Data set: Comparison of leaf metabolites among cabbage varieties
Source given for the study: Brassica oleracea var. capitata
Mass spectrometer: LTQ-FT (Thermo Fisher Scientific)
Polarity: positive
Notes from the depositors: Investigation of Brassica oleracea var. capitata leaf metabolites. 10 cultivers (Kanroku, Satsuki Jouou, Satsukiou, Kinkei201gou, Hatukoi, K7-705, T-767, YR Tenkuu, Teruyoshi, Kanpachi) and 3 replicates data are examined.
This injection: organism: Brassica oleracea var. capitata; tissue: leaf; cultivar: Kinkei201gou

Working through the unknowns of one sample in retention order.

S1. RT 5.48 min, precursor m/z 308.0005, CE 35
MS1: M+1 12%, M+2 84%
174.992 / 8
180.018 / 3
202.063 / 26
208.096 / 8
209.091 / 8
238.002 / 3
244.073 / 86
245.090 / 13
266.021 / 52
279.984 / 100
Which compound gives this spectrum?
Likely inorganic or metal-containing ion. This scan alone may not settle the call.

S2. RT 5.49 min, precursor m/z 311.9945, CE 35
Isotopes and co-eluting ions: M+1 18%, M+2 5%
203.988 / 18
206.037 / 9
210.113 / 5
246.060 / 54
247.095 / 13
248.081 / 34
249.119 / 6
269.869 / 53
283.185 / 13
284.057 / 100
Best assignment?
Likely inorganic or metal-containing ion. This scan alone may not settle the call.

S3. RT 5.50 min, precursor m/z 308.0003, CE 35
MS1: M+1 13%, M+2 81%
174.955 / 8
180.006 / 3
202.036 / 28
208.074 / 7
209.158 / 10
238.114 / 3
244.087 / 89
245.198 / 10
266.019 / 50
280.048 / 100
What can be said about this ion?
Likely inorganic or metal-containing ion. This scan alone may not settle the call.

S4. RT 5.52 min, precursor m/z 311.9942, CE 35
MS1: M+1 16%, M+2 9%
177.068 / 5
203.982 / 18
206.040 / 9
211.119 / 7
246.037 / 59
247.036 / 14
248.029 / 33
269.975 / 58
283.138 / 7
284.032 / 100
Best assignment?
Likely inorganic or metal-containing ion. This scan alone may not settle the call.

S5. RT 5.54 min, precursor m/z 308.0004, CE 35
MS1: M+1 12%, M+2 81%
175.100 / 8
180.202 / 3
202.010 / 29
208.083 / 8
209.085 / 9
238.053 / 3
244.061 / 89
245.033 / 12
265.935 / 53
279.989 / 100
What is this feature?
Likely inorganic or metal-containing ion. This scan alone may not settle the call.

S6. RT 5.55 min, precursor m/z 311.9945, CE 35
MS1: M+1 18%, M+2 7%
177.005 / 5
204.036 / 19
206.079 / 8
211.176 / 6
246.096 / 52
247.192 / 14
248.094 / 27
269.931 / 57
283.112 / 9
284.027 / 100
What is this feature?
Likely inorganic or metal-containing ion. This scan alone may not settle the call.

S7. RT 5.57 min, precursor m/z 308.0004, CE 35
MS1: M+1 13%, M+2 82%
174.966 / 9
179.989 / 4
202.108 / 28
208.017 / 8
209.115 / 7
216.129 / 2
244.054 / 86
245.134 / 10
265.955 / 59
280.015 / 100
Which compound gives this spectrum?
Likely inorganic or metal-containing ion. This scan alone may not settle the call.

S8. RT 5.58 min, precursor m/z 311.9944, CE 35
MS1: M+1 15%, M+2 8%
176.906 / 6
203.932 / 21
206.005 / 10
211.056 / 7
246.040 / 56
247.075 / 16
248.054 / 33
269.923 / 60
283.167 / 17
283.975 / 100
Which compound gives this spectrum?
Likely inorganic or metal-containing ion. This scan alone may not settle the call.
